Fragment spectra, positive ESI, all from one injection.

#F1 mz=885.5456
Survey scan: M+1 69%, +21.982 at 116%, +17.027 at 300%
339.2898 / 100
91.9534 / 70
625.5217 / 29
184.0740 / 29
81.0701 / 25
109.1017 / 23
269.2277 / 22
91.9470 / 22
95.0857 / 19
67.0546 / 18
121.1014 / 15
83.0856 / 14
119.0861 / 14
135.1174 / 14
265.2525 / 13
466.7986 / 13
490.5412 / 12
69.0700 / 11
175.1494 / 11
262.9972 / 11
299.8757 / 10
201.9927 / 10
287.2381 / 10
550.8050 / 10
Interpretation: Likely the lipid PI 38:5 (C47H81O13P, [M+H]+). This scan alone may not settle the call. It comes off at 483 s. Collision energy 27.5.
Peak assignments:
67.0546: C5H7+
69.0700: C5H9+
81.0701: C6H9+
83.0856: C6H11+
95.0857: C7H11+
109.1017: C8H13+
119.0861: C9H11+
121.1014: C9H13+
135.1174: C10H15+
175.1494: C13H19+
184.0740: C9H12O4+•
265.2525: C18H33O+
269.2277: C20H29+
287.2381: C20H31O+
339.2898: C21H39O3+

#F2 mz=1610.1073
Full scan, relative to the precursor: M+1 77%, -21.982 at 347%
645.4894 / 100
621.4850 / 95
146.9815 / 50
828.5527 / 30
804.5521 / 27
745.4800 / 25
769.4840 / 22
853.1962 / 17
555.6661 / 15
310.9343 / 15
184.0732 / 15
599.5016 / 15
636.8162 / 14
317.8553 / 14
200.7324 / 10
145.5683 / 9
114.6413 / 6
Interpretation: Tentative composition C90H160N2NaO16P2+. This ion alone may not settle the call. Some main peaks are unassigned, so the spectrum may be mixed. It comes off at 483 s. Collision energy 27.5.

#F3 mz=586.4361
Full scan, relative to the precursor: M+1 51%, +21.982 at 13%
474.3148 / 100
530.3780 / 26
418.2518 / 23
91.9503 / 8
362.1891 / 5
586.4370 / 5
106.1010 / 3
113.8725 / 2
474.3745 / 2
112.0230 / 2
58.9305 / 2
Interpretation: C36H61NO3P+; most likely C36H60NO3P as [M+H]+. No structure assigned. Class: Benzene and substituted derivatives. This scan alone may not settle the call. It comes off at 485 s. Collision energy 27.5.
Peak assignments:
362.1891: C20H29NO3P+
418.2518: C24H37NO3P+
474.3148: C28H45NO3P+
530.3780: C32H53NO3P+ loss of C4H8
586.4370: C36H61NO3P+ precursor
Structure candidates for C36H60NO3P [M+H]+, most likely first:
CCCCN(CCCC)P(=O)(Oc1ccc(C(C)(C)C)cc1C(C)(C)C)Oc1ccc(C(C)(C)C)cc1C(C)(C)C (in silico) 0.09
CC(C)(C)c1cc(C(C)(C)C)c(OP(N)(=O)Oc2c(C(C)(C)C)cc(C(C)(C)C)cc2C(C)(C)C)c(C(C)(C)C)c1 (in silico) 0.03
other 0.88

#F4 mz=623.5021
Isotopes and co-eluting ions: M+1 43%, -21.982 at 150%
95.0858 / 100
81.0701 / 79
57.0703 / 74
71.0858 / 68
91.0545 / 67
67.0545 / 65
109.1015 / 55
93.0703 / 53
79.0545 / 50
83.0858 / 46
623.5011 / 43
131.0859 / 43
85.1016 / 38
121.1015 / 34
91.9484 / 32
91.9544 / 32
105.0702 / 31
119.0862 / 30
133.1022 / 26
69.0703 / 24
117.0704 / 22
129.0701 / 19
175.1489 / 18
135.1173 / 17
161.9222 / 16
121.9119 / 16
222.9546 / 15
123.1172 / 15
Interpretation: Tentative composition C41H67O4+. It comes off at 485 s. Collision energy 27.5.
Peak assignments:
57.0703: C4H9+
67.0545: C5H7+
69.0703: C5H9+
71.0858: C5H11+
79.0545: C6H7+
81.0701: C6H9+
83.0858: C6H11+
85.1016: C6H13+
91.0545: C7H7+
93.0703: C7H9+
95.0858: C7H11+
105.0702: C8H9+
109.1015: C8H13+
117.0704: C9H9+
119.0862: C9H11+
121.1015: C9H13+
123.1172: C9H15+
129.0701: C10H9+
131.0859: C10H11+
133.1022: C10H13+
135.1173: C10H15+
175.1489: C13H19+
623.5011: C41H67O4+ precursor

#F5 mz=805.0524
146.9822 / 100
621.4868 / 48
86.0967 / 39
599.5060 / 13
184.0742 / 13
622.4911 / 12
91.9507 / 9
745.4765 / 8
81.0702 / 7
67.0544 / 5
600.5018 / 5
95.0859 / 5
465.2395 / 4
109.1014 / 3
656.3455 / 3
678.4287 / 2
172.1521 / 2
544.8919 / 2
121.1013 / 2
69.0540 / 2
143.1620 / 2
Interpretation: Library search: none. No confident formula. By mass alone: 86.0967 C5H12N+, 81.0702 C6H9+, 67.0544 C5H7+. The spectrum may be mixed. It comes off at 486 s. Collision energy 27.5.

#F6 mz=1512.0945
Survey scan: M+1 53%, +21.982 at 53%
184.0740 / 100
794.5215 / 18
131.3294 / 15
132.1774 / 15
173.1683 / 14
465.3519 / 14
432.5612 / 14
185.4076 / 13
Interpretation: Likely the lipid PC 34:3 (C42H78NO8P, [2M+H]+). This ion alone may not settle the call. It comes off at 486 s. Collision energy 27.5.
Peak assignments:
184.0740: C5H15NO4P+

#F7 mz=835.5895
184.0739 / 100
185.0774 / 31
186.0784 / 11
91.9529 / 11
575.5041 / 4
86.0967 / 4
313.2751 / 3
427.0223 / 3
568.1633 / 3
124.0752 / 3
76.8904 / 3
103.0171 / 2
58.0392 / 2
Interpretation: Tentative composition C47H84N2O8P+. The spectrum may be mixed. It comes off at 488 s. Collision energy 27.5.
Peak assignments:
184.0739: C5H15NO4P+

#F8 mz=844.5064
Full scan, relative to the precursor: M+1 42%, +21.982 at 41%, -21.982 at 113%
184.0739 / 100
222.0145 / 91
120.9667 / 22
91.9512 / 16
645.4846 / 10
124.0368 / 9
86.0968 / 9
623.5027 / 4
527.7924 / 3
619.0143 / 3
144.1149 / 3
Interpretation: Tentative composition C45H76NNaO10P+. It comes off at 488 s. Collision energy 27.5.
Peak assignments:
86.0968: C5H12N+
124.0368: C4H7NNaO2+
222.0145: C4H10NNaO6P+

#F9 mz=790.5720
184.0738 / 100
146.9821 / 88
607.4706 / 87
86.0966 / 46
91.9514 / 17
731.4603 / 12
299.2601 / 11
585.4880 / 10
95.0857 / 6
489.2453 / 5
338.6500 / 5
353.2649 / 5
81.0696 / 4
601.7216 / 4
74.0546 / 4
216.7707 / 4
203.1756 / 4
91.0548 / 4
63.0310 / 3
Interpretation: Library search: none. No confident formula. By mass alone: 95.0857 C7H11+, 86.0966 C5H12N+. The spectrum may be mixed. It comes off at 489 s. Collision energy 27.5.

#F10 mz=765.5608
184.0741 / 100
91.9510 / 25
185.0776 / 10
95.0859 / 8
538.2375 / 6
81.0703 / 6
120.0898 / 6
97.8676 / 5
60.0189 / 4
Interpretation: Likely the lipid PC O-36:6 (C44H78NO7P, [M+H]+). What was isolated is the M+1 isotope of that ion. It comes off at 489 s. Collision energy 27.5.

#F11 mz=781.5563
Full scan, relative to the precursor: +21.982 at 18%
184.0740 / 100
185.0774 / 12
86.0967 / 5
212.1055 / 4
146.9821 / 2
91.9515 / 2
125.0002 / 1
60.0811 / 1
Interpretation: Likely the lipid PC 36:5 (C44H78NO8P, [M+H]+). What was isolated is the M+1 isotope of that ion. It comes off at 491 s. Collision energy 27.5.

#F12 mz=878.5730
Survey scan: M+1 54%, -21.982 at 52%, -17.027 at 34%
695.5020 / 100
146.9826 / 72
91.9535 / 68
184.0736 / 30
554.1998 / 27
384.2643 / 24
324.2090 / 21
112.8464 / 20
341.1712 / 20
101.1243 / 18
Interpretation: C50H82NNaO8P+; most likely C50H82NO8P as [M+Na]+. No structure assigned. Class: Glycerophospholipids. This scan alone may not settle the call. It comes off at 491 s. Collision energy 27.5.
Peak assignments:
146.9826: C2H5NaO4P+
384.2643: C19H40NNaO3P+

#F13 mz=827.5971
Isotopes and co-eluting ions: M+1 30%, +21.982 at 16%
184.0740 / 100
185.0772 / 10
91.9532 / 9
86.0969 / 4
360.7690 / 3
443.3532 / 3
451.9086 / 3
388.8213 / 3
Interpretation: Likely the lipid PC 38:4;O (C46H84NO9P, [M+H]+). What was isolated is the M+1 isotope of that ion. It comes off at 492 s. Collision energy 27.5.

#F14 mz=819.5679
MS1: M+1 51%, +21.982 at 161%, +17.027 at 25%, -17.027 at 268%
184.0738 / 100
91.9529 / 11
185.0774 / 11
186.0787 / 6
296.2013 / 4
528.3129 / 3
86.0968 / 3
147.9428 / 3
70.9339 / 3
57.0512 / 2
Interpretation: Tentative composition C44H81N2NaO8P+. This ion alone may not settle the call. It comes off at 492 s. Collision energy 27.5.

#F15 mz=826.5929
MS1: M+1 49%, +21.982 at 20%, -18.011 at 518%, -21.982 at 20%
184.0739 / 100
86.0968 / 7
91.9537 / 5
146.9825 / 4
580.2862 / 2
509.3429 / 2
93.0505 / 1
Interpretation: Likely the lipid PC 38:4;O (C46H84NO9P, [M+H]+). This scan alone may not settle the call. It comes off at 494 s. Collision energy 27.5.
Peak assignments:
86.0968: C5H12N+
184.0739: C5H15NO4P+

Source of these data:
Organism: Mus musculus
Instrument: Thermo Q Exactive Orbitrap
Treatment: vehicle
Material: blood plasma
Medium: control diet
Sample: chromatography: Reversed phase; Thermo Acclaim C30 (150 x 2.1mm,3um); diet: ctrl
Dataset: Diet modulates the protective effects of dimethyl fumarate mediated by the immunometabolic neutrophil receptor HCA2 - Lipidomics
